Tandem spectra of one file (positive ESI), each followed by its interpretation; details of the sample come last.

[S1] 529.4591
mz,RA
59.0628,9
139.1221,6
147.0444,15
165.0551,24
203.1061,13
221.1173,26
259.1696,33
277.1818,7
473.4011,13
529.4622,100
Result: [M+H]+ of C35H60O3; a weak lead is CCCCCCCCCCCCCCCCCCOC(=O)C=Cc1cc(C(C)(C)C)c(O)c(C(C)(C)C)c1 or something close to it. It comes off at 8.4 min.
Structure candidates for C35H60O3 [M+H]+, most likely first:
- CCCCCCCCCCCCCCCCCCOC(=O)C=Cc1cc(C(C)(C)C)c(O)c(C(C)(C)C)c1: 0.67
- something else: 0.33
Assigned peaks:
- m/z 147.0444 C9H7O2+
- m/z 165.0551 C9H9O3+
- m/z 203.1061 C13H15O2+
- m/z 221.1173 C13H17O3+
- m/z 259.1696 C17H23O2+
- m/z 277.1818 C17H25O3+
- m/z 473.4011 C31H53O3+
- m/z 529.4622 precursor

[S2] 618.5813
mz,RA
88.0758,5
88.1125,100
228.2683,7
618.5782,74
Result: Ranked ion formulas (unconfirmed): C40H76NO3+, score 0.84. If right, neutral C40H75NO3, [M+H]+. Under C40H76NO3+: fragment formulas: 228.2683 C15H34N+, 88.1125 C5H14N+, 88.0758 C4H10NO+. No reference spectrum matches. It comes off at 8.3 min.

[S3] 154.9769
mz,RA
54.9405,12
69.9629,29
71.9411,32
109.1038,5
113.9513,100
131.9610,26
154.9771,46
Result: Likely inorganic or metal-containing ion. It comes off at 8.6 min.

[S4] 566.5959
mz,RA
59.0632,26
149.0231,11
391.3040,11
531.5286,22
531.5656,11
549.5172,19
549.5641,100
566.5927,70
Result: Likely inorganic or metal-containing ion. It comes off at 8.4 min.

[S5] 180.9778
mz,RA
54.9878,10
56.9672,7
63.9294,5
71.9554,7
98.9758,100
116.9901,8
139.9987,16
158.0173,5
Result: Likely inorganic or metal-containing ion. It comes off at 8.6 min.

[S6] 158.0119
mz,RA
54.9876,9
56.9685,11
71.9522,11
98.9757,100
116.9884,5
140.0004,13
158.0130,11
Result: Likely inorganic or metal-containing ion. It comes off at 8.6 min.

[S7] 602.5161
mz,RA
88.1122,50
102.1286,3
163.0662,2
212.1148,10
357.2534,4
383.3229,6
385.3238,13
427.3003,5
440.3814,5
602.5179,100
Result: Ion formula probably C35H70NO6+. The selected precursor is its M+2 isotope peak. It comes off at 8.6 min.

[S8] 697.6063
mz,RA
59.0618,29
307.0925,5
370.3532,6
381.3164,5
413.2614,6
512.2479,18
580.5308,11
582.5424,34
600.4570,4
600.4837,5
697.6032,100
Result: Likely inorganic or metal-containing ion. It comes off at 8.8 min.

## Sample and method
Organism or sample type: Homo sapiens
This injection: method: positive mode; material: vitreous body; clinical group: proliferative diabetic retinopathy
Data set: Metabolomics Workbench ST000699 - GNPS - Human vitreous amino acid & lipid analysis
